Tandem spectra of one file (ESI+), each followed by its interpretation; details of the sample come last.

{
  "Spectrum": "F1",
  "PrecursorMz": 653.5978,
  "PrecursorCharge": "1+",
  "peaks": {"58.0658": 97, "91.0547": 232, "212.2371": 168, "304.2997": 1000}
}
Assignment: Ranked ion formulas (unconfirmed): C43H77N2O2+ 0.76. If right, neutral C43H76N2O2, [M+H]+. If C43H77N2O2+: fragments: 304.2997 C21H38N+, 212.2371 C14H30N+, 91.0547 C7H7+, 58.0658 C3H8N+. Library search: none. RT 294 s.

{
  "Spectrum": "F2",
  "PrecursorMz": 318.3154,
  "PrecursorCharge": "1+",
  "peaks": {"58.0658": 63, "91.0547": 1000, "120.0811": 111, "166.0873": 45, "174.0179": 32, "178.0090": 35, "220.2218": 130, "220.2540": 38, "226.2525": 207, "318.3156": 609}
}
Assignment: [M]+ of C22H40N; probably Benzalkonium, CCCCCCCCCCCCC[N+](C)(C)Cc1ccccc1 or a near isomer. Class: Benzene and substituted derivatives. RT 320 s.
Fragment ions: m/z 58.0658 C3H8N+ | m/z 91.0547 C7H7+ | m/z 120.0811 C8H10N+ | m/z 226.2525 C15H32N+ | m/z 318.3156 precursor
Chance of each structure for C22H40N [M]+: Benzalkonium, CCCCCCCCCCCCC[N+](C)(C)Cc1ccccc1, p=0.77 | other, p=0.23

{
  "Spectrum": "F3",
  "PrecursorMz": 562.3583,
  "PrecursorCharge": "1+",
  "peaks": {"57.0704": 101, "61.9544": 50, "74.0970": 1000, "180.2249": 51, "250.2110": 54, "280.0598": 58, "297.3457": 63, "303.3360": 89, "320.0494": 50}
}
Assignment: Low-mass fragments fit 74.0970 C4H12N+, 57.0704 C4H9+. No confident formula. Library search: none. RT 332 s.

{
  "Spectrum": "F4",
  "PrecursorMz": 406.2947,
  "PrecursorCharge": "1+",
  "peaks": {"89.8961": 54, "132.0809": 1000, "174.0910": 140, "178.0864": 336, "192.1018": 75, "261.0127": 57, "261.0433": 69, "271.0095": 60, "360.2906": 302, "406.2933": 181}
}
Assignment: [M+H]+ of C24H39NO4; a weak lead is 2-[(3-dodecoxy-3-oxopropyl)amino]-3-phenylpropanoic acid, CCCCCCCCCCCCOC(=O)CCNC(Cc1ccccc1)C(=O)O or something close to it. Class: Carboxylic acids and derivatives. RT 333 s.
Fragment ions: m/z 132.0809 C9H10N+ | m/z 174.0910 C11H12NO+ | m/z 178.0864 C10H12NO2+ | m/z 192.1018 C11H14NO2+ | m/z 360.2906 C23H38NO2+ | m/z 406.2933 precursor
Chance of each structure for C24H39NO4 [M+H]+: 2-[(3-dodecoxy-3-oxopropyl)amino]-3-phenylpropanoic acid, CCCCCCCCCCCCOC(=O)CCNC(Cc1ccccc1)C(=O)O, p=0.67 | other, p=0.33

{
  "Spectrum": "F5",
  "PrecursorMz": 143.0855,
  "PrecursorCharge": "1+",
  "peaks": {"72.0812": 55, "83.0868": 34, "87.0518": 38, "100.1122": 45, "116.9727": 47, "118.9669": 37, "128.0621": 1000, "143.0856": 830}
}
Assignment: The ion is C11H11+. This scan alone may not settle the call. RT 337 s.
Fragment ions: m/z 128.0621 C10H8+• | m/z 143.0856 precursor

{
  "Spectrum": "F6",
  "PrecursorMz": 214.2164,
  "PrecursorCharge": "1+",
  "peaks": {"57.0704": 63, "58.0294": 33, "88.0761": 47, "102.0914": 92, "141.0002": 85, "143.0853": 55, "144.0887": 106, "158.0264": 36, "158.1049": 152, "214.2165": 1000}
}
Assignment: The ion is C13H28NO+. This scan alone may not settle the call. RT 337 s.

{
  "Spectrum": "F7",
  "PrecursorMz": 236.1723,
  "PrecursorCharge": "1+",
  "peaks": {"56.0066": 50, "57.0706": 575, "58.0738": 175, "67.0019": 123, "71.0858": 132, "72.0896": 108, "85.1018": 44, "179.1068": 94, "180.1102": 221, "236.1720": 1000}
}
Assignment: Likely formula C15H22O2 ([M+H]+, ion C15H23O2+). The selected precursor is its M+1 isotope peak. RT 341 s.

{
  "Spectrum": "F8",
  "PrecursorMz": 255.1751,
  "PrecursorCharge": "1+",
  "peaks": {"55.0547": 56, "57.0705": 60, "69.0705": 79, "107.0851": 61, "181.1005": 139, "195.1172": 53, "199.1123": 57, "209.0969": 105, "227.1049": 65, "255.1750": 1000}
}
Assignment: The ion is C13H28NaOS+. This ion alone may not settle the call. RT 341 s.

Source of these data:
Listed for the study as a whole: Botrytis cinerea, Bacillus subtilis
Acquired on: Q Exactive HF
Sample: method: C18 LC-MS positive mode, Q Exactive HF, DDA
Project: Botrytis-Bacillus - Interaction
